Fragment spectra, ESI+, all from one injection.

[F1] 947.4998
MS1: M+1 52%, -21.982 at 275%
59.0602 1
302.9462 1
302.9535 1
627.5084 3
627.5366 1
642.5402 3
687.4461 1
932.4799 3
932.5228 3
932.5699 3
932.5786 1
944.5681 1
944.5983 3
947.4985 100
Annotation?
Ion formula probably C47H82KNaO13P+. This ion alone may not settle the call. RT = 196 s

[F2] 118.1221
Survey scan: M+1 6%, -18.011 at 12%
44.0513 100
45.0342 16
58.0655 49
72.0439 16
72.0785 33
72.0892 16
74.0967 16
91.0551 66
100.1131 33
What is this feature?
Ion formula C6H16NO+; adduct and structure open. Some main peaks are unassigned, so the spectrum may be mixed. RT = 198 s

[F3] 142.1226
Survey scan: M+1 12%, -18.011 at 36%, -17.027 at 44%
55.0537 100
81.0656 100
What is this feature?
Ion formula probably C8H16NO+. A better scan would help confirm this. RT = 206 s.
Fragment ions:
- m/z 55.0537 C4H7+

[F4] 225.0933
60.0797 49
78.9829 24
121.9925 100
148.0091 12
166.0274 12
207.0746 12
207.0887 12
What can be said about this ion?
Fragments with one fitting formula: 60.0797 C3H10N+. No formula scored well. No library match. RT = 211 s

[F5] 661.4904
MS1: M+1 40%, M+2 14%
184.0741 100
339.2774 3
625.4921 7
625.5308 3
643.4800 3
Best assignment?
Likely formula C35H66NO7P ([M+NH4]+, ion C35H70N2O7P+). RT = 184 s

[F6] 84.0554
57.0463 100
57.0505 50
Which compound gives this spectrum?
Ion formula C3H6N3+; adduct and structure open. A better scan would help confirm this. Some main peaks are unassigned, so the spectrum may be mixed. The spectrum may be mixed. RT = 193 s

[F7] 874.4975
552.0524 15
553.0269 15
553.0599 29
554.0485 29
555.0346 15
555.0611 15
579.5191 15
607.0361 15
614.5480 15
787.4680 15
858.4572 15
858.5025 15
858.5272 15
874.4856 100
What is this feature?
Ion formula probably C46H78KNO10P+. This ion alone may not settle the call. The spectrum may be mixed. RT = 195 s

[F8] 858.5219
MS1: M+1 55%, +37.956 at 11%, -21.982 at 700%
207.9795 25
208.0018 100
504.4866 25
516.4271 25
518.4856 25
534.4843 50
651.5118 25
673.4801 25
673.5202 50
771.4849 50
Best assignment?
Probably PS 40:6, C46H78NO10P, as [M+Na]+. This ion alone may not settle the call. RT = 195 s

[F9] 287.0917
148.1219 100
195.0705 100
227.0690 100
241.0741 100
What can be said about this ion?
Ion formula probably C16H15O5+. A better scan would help confirm this. Some main peaks are unassigned, so the spectrum may be mixed. The spectrum may be mixed. RT = 210 s

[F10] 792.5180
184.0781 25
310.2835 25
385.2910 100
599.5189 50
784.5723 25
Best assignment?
Ion formula probably C44H75NO9P+. This ion alone may not settle the call. The spectrum may be mixed. RT = 194 s.
Fragment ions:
- m/z 385.2910 C29H37+

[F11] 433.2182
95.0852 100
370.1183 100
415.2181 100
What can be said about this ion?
Ion formula probably C22H34NaO7+. Some main peaks are unassigned, so the spectrum may be mixed. RT = 203 s

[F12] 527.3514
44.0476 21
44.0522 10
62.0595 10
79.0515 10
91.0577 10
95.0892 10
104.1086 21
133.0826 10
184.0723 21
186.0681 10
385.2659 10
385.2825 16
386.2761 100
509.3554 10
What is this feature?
Fragments with one fitting formula: 62.0595 C2H8NO+. No formula scored well. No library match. RT = 186 s

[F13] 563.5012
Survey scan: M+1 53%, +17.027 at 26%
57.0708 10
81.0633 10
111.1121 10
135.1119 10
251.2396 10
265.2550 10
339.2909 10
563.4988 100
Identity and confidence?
Ion formula probably C36H67O4+. RT = 201 s

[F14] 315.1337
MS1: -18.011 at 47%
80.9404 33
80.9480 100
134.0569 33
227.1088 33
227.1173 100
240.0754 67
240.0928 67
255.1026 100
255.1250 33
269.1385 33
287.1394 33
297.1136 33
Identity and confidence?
Ion formula probably C17H19N2O4+. This spectrum alone may not be enough to confirm it. RT = 206 s

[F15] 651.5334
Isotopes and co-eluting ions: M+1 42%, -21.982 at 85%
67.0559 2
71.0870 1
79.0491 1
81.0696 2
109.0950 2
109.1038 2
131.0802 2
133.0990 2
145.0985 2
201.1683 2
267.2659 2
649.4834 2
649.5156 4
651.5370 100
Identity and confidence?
Ion formula probably C43H71O4+. A better scan would help confirm this. RT = 195 s

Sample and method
Species: Homo sapiens
Instrument: ABI Sciex 6600 TripleTOF
Sample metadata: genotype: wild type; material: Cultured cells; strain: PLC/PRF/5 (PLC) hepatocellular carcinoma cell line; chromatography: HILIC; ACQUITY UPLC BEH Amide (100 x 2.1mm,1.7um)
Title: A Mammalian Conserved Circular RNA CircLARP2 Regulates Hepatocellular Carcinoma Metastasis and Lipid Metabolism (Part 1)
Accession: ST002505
